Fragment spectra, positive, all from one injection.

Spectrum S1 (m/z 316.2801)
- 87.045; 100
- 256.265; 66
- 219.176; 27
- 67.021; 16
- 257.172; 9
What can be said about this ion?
The ion is C18H38NO3+. A better scan would help confirm this. It comes off at 2.1 min.
Assigned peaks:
  87.045: C4H7O2+
  256.265: C16H34NO+

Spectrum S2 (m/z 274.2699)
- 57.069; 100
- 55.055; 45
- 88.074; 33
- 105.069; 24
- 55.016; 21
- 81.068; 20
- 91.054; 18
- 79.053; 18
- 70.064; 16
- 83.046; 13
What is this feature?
The ion is C16H36NO2+. A better scan would help confirm this. It comes off at 2.0 min.
Assigned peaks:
  55.055: C4H7+
  57.069: C4H9+
  70.064: C4H8N+
  79.053: C6H7+
Possible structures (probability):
  30% Methyl pentadecanoate, CCCCCCCCCCCCCCC(=O)OC as [M+NH4]+
  5% Lauryldiethanolamine, CCCCCCCCCCCCN(CCO)CCO as [M+H]+
  5% Octyl octanoate, CCCCCCCCOC(=O)CCCCCCC as [M+NH4]+
  60% not listed

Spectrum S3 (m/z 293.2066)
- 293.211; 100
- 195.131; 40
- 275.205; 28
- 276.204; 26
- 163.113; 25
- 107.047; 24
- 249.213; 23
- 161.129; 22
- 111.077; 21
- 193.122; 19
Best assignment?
No confident formula. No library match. It comes off at 2.0 min.

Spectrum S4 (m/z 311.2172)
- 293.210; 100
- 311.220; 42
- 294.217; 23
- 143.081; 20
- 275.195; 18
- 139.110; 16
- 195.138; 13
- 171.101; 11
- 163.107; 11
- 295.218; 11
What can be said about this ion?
Likely formula C18H30O4 ([M+H]+, ion C18H31O4+). A better scan would help confirm this. It comes off at 2.0 min.
Assigned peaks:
  139.110: C9H15O+
  171.101: C9H15O3+
  195.138: C12H19O2+
  293.210: C18H29O3+
  311.220: C18H31O4+ (precursor)

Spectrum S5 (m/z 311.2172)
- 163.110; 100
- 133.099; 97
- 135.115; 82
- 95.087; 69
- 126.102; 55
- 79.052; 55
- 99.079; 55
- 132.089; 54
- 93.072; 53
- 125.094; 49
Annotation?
The ion is C18H31O4+. A better scan would help confirm this. Some main peaks are unassigned, so the spectrum may be mixed. It comes off at 2.0 min.

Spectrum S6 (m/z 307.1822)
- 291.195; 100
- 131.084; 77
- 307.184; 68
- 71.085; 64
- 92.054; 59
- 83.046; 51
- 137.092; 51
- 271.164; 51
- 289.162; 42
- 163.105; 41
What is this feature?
Fragments with one fitting formula: 71.085 C5H11+. No confident formula. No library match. It comes off at 2.1 min.

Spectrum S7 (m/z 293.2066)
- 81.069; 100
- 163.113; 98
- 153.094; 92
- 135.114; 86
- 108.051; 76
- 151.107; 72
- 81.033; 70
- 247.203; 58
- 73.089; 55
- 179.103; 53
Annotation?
Precursor loses CH2O2 to 247.203. No confident formula. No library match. It comes off at 2.0 min.

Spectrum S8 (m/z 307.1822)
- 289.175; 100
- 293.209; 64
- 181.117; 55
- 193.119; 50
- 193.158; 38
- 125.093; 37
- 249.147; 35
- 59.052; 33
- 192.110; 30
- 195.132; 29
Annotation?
No confident formula. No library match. It comes off at 2.1 min.

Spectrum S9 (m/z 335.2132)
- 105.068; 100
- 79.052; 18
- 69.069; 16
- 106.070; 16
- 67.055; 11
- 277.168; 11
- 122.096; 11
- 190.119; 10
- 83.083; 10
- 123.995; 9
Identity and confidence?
Fragments with one fitting formula: 122.096 C8H12N+, 69.069 C5H9+, 67.055 C5H7+. No confident formula. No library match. It comes off at 2.1 min.

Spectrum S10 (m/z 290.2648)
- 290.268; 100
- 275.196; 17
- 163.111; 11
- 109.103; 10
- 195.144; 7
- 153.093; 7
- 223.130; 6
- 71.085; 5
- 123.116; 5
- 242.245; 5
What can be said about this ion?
Ion formula probably C16H36NO3+. A better scan would help confirm this. It comes off at 2.0 min.

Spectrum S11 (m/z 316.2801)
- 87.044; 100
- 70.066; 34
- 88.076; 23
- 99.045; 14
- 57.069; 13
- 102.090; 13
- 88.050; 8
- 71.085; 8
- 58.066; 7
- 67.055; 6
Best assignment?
Ion formula probably C18H38NO3+. A better scan would help confirm this. It comes off at 2.1 min.
Assigned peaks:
  57.069: C4H9+
  58.066: C3H8N+
  67.055: C5H7+
  70.066: C4H8N+
  71.085: C5H11+
  87.044: C4H7O2+
  88.076: C4H10NO+
  99.045: C5H7O2+
  102.090: C5H12NO+

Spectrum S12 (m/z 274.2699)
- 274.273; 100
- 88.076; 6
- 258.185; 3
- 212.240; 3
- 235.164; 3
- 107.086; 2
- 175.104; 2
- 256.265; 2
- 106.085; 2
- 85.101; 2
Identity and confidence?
The ion is C16H36NO2+. A better scan would help confirm this. It comes off at 2.0 min.

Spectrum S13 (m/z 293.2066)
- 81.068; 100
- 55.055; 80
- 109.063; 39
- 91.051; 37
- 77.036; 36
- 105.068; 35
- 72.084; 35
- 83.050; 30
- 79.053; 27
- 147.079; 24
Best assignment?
Fragments with one fitting formula: 55.055 C4H7+. No confident formula. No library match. It comes off at 2.0 min.

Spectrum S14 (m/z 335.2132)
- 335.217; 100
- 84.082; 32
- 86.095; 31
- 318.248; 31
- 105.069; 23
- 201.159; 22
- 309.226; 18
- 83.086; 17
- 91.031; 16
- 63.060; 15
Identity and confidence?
Fragments with one fitting formula: 86.095 C5H12N+, 84.082 C5H10N+, 83.086 C6H11+. Often a marker: 86.095 (leucine or isoleucine immonium), 84.082 (lysine or pipecolate immonium); isomers are possible. No confident formula. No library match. It comes off at 2.1 min.

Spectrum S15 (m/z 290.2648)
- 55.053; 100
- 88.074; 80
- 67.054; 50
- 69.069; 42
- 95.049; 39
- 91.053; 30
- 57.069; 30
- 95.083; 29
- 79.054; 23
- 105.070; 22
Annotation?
Ion formula probably C16H36NO3+. A better scan would help confirm this. It comes off at 2.0 min.
Assigned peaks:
  55.053: C4H7+
  57.069: C4H9+
  67.054: C5H7+
  69.069: C5H9+
  79.054: C6H7+
  91.053: C7H7+
  95.049: C6H7O+
  105.070: C8H9+

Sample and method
Organism or sample type: Antarctic bacteria
Instrument: Agilent QTOF
This injection: treatment: sodium nitroprusside (SNP); medium: ISP2
Data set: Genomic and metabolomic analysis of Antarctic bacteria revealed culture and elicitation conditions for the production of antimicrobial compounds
